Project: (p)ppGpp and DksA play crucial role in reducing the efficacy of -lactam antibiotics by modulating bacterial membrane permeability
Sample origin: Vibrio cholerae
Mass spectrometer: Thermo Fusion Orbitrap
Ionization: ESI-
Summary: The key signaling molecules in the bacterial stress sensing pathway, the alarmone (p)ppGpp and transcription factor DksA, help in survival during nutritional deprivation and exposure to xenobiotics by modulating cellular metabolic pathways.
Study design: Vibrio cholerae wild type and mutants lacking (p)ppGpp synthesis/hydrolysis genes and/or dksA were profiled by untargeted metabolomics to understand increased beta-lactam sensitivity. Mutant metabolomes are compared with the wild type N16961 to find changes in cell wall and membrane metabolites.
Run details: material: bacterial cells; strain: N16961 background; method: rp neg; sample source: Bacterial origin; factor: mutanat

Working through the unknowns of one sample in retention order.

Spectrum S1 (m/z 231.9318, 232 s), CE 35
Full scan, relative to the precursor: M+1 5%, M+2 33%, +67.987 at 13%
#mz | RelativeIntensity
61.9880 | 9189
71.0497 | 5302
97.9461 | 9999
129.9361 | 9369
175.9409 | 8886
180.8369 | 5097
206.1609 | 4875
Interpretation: Likely inorganic or metal-containing ion.

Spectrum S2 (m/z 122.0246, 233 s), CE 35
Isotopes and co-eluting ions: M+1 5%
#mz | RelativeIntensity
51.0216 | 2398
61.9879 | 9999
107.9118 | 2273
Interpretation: Ion formula C6H4NO2-; adduct and structure open. This scan alone may not settle the call. Some main peaks are unassigned, so the spectrum may be mixed.

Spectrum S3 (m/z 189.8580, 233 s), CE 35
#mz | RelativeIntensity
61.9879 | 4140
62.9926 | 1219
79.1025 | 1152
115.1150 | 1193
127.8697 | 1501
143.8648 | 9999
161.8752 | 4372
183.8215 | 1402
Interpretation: Likely inorganic or metal-containing ion.

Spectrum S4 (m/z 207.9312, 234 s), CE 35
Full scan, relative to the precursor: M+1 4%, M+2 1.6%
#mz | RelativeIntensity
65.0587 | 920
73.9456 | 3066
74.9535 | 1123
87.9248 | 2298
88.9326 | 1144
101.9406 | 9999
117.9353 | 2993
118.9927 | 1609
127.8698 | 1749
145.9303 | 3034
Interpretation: Likely inorganic or metal-containing ion.

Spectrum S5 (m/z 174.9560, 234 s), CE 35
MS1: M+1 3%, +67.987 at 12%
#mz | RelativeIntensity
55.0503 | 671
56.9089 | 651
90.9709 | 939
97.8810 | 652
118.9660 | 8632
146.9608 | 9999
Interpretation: Likely calcium adduct ion: CaC3H3O6-.

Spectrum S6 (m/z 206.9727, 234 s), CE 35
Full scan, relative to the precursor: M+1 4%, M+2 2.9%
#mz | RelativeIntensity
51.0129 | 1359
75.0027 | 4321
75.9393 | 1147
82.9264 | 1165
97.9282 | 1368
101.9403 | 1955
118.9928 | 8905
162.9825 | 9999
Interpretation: Likely inorganic or metal-containing ion. This scan alone may not settle the call.

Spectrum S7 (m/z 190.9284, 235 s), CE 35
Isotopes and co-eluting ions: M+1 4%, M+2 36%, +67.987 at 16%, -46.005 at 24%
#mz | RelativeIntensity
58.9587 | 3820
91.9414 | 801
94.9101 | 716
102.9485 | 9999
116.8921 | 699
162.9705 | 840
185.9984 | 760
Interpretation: Likely inorganic or metal-containing ion. This scan alone may not settle the call.

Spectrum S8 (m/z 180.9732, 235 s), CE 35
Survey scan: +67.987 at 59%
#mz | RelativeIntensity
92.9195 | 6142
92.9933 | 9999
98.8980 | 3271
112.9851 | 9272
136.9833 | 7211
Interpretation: Likely inorganic or metal-containing ion.
